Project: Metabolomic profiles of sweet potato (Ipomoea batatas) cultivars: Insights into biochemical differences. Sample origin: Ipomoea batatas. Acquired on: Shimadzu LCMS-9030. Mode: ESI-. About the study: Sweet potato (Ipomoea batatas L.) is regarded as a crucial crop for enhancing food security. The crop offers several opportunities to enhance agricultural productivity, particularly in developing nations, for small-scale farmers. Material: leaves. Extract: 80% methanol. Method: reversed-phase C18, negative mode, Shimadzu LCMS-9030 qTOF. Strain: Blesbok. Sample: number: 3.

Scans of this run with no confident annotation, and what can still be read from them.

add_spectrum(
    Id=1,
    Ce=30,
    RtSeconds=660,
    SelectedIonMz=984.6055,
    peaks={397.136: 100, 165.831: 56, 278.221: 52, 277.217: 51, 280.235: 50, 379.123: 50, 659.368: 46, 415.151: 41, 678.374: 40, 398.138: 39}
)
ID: C55H86NO14-; most likely C55H87NO14 as [M-H]-. No structure assigned. A better scan would help confirm this. (p = 0.71).
Possible structures for C55H87NO14 [M-H]- (probability): Umirolimus, CCOCCOC1CCC(CC(C)C2CC(=O)C(C)C=C(C)C(O)C(OC)C(=O)C(C)CC(C)C=CC=CC=C(C)C(OC)CC3CCC(C)C(O)(O3)C(=O)C(=O)N3CCCCC3C(=O)O2)CC1OC (0.26); other (0.74)
Assigned peaks: 678.374 = C40H54O9-•; 659.368 = C36H53NO10-•; 415.151 = C33H19-; 397.136 = C15H25O12-; 379.123 = C15H23O11-; 277.217 = C18H29O2-

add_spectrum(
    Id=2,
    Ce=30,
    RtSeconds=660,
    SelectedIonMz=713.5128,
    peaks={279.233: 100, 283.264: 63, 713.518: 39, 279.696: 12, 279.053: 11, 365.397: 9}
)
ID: [M-H]- of C40H75O8P; a weak lead is CCCCCC=CCC=CCCCCCCCC(=O)OC(COC(=O)CCCCCCCCCCCCCCCCC)COP(=O)(O)OC or something close to it. Likely class: Glycerophospholipids. (p = 0.60).
Possible structures for C40H75O8P [M-H]- (probability): CCCCCC=CCC=CCCCCCCCC(=O)OC(COC(=O)CCCCCCCCCCCCCCCCC)COP(=O)(O)OC (0.60); CCCCC=CCC=CCCCCCCCC(=O)OC(COC(=O)CCCCCCCCCCCCCCCCC)COP(=O)(O)OCC (0.05); CCCCCC=CCC=CCCCCCCCC(=O)OC(COC(=O)CCCCCCCCCCCCCCCC)COP(=O)(O)OCC (0.04); CCCCCC=CCC=CCCCCCCCC(=O)OC(COC(=O)CCCCCCCCCCCCCCC)COP(=O)(O)OCCC (0.04); other (0.27)
Assigned peaks: 713.518 = precursor; 283.264 = C18H35O2-; 279.233 = C18H31O2-

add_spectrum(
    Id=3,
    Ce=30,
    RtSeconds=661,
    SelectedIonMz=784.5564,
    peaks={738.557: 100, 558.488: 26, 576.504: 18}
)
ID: Tentative composition C43H78NO11-. A better scan would help confirm this.

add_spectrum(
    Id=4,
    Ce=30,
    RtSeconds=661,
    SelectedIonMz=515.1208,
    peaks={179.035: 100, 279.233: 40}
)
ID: Likely Isochlorogenic acid A, O=C(C=Cc1ccc(O)c(O)c1)OC1CC(O)(C(=O)O)CC(OC(=O)C=Cc2ccc(O)c(O)c2)C1O or a close isomer (C25H24O12, [M-H]-). A better scan would help confirm this. (p = 0.88).
Possible structures for C25H24O12 [M-H]- (probability): Isochlorogenic acid A, O=C(C=Cc1ccc(O)c(O)c1)OC1CC(O)(C(=O)O)CC(OC(=O)C=Cc2ccc(O)c(O)c2)C1O (0.29); Cynarin, O=C(C=Cc1ccc(O)c(O)c1)OC1CC(OC(=O)C=Cc2ccc(O)c(O)c2)(C(=O)O)CC(O)C1O (0.23); 3,4-di-O-caffeoylquinic acid, O=C(C=Cc1ccc(O)c(O)c1)OC1CC(O)(C(=O)O)CC(O)C1OC(=O)C=Cc1ccc(O)c(O)c1 (0.17); O=C(C=Cc1ccc(O)c(O)c1)OC1CC(OC(=O)C=Cc2ccc(O)c(O)c2)C(O)C(O)(C(=O)O)C1 (0.04); 1,4-Dicaffeoylquinic acid, O=C(C=Cc1ccc(O)c(O)c1)OC1C(O)CC(OC(=O)C=Cc2ccc(O)c(O)c2)(C(=O)O)CC1O (0.04); other (0.23)
Assigned peaks: 179.035 = C9H7O4-

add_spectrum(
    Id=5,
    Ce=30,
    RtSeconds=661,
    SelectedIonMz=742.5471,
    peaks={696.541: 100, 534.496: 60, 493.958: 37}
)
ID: Composition C41H76NO10-; not identified further. A better scan would help confirm this. (p = 0.95).
Assigned peaks: 696.541 = C40H74NO8- (loss of CH2O2)

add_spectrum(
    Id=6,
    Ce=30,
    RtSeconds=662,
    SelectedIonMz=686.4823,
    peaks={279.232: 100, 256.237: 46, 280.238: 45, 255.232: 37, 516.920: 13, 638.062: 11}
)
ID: Likely the lipid PA 35:2 (C38H71O8P, [M-H]-). What was isolated is the M+1 isotope of that ion. (p = 0.87)

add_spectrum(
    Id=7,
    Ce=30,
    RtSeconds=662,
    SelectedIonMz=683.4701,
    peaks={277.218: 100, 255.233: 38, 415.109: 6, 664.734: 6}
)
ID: C38H68O8P-; most likely C38H69O8P as [M-H]-. No structure assigned. A better scan would help confirm this. (p = 0.80).
Possible structures for C38H69O8P [M-H]- (probability): CCC=CCC=CCC=CCCCCCCCC(=O)OC(COC(=O)CCCCCCCCCCCCCCC)COP(=O)(O)OC (0.20); CCC=CCC=CCC=CCCCCCCCC(=O)OCC(COP(=O)(O)OC)OC(=O)CCCCCCCCCCCCCCC (in silico) (0.03); other (0.77)
Assigned peaks: 277.218 = C18H29O2-; 255.233 = C16H31O2-

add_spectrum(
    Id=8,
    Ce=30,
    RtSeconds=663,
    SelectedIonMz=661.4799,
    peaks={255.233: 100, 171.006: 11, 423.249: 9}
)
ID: Tentatively the lipid PA 33:0 (C36H71O8P, [M-H]-). A better scan would help confirm this. (p = 0.67).
Assigned peaks: 255.233 = C16H31O2-; 171.006 = C3H8O6P-

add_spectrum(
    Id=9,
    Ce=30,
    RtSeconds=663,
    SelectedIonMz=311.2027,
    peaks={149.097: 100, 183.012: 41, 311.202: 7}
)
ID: C21H27O2-; most likely C21H28O2 as [M-H]-. No structure assigned. (p = 0.78).
Possible structures for C21H28O2 [M-H]- (probability): 2-[(3,5-diethyl-2-hydroxyphenyl)methyl]-4,6-diethylphenol, CCc1cc(CC)c(O)c(Cc2cc(CC)cc(CC)c2O)c1 (0.10); Cc1cc(Cc2cc(C)c(C(C)C)cc2O)c(O)cc1C(C)C (0.07); 2-tert-butyl-6-[(3-tert-butyl-2-hydroxyphenyl)methyl]phenol, CC(C)(C)c1cccc(Cc2cccc(C(C)(C)C)c2O)c1O (0.06); 4-tert-butyl-2-[(5-tert-butyl-2-hydroxyphenyl)methyl]phenol, CC(C)(C)c1ccc(O)c(Cc2cc(C(C)(C)C)ccc2O)c1 (0.06); other (0.71)
Assigned peaks: 311.202 = precursor; 149.097 = C10H13O-

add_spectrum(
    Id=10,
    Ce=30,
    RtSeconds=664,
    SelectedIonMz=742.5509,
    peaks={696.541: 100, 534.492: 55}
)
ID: Composition C41H76NO10-; not identified further. Likely class: Sphingolipids. (p = 1.00).
Assigned peaks: 696.541 = C40H74NO8- (loss of CH2O2)

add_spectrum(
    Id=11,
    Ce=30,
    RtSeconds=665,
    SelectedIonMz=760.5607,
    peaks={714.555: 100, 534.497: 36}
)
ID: Composition C41H78NO11-; not identified further. Likely class: Sphingolipids. A better scan would help confirm this. (p = 0.98).
Assigned peaks: 714.555 = C40H76NO9- (loss of CH2O2)

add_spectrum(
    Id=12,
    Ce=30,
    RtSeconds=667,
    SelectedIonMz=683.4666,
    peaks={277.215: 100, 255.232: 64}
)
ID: Composition C38H68O8P-; not identified further. A better scan would help confirm this.

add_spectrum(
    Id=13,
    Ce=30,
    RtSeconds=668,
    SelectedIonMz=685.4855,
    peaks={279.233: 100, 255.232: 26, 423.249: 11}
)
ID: CCCCCC=CCC=CCCCCCCCC(=O)OC(COC(=O)CCCCCCCCCCCCCCC)COP(=O)(O)OC or a close isomer (C38H71O8P, [M-H]-). Likely class: Glycerophospholipids. (p = 0.96).
Possible structures for C38H71O8P [M-H]- (probability): CCCCCC=CCC=CCCCCCCCC(=O)OC(COC(=O)CCCCCCCCCCCCCCC)COP(=O)(O)OC (0.16); CCCCCCCC=CCCCCCCCC(=O)OCC(COP(=O)(O)OC)OC(=O)CCCCCCCC=CCCCCCCC (0.05); CCCCCCC=CCC=CCCCCCCCC(=O)OC(COC(=O)CCCCCCCCCCCCCC)COP(=O)(O)OC (0.04); CCCCCC=CCC=CCCCCCCCC(=O)OCC(COP(=O)(O)OC)OC(=O)CCCCCCCCCCCCCCC (in silico) (0.03); other (0.72)
Assigned peaks: 279.233 = C18H31O2-; 255.232 = C16H31O2-

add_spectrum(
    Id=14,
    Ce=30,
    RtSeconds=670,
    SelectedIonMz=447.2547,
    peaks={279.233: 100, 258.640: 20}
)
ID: C22H40O7P-; most likely C22H41O7P as [M-H]-. No structure assigned. Likely class: Glycerophospholipids. A better scan would help confirm this. (p = 0.89).
Possible structures for C22H41O7P [M-H]- (probability): CCCCCC=CCC=CCCCCCCCC(=O)OCC(O)COP(=O)(O)OC (0.45); CCCCCC=CCC=CCCCCCCCC(=O)OC(CO)COP(=O)(O)OC (in silico) (0.04); other (0.51)
Assigned peaks: 279.233 = C18H31O2-

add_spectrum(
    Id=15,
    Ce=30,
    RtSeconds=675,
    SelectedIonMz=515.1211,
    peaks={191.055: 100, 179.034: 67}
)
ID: Composition C25H23O12-; not identified further. A better scan would help confirm this.

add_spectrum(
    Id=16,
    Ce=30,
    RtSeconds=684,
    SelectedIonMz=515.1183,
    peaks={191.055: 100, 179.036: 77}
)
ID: Isochlorogenic acid A, O=C(C=Cc1ccc(O)c(O)c1)OC1CC(O)(C(=O)O)CC(OC(=O)C=Cc2ccc(O)c(O)c2)C1O or a close isomer (C25H24O12, [M-H]-). (p = 0.94).
Possible structures for C25H24O12 [M-H]- (probability): Isochlorogenic acid A, O=C(C=Cc1ccc(O)c(O)c1)OC1CC(O)(C(=O)O)CC(OC(=O)C=Cc2ccc(O)c(O)c2)C1O (0.32); Cynarin, O=C(C=Cc1ccc(O)c(O)c1)OC1CC(OC(=O)C=Cc2ccc(O)c(O)c2)(C(=O)O)CC(O)C1O (0.25); 3,4-di-O-caffeoylquinic acid, O=C(C=Cc1ccc(O)c(O)c1)OC1CC(O)(C(=O)O)CC(O)C1OC(=O)C=Cc1ccc(O)c(O)c1 (0.19); O=C(C=Cc1ccc(O)c(O)c1)OC1CC(OC(=O)C=Cc2ccc(O)c(O)c2)C(O)C(O)(C(=O)O)C1 (0.05); 1,4-Dicaffeoylquinic acid, O=C(C=Cc1ccc(O)c(O)c1)OC1C(O)CC(OC(=O)C=Cc2ccc(O)c(O)c2)(C(=O)O)CC1O (0.05); other (0.14)
Assigned peaks: 191.055 = C7H11O6-

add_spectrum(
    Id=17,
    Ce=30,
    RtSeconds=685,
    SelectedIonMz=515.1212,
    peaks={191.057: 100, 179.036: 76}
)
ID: Composition C25H23O12-; not identified further. A better scan would help confirm this.

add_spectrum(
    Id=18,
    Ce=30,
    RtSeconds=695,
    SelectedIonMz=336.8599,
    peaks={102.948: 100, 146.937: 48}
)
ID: Likely inorganic or metal-containing ion. (p = 0.80)

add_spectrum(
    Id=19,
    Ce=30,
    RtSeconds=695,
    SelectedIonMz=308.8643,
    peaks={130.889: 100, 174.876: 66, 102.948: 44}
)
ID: Likely inorganic or metal-containing ion. (p = 0.80)
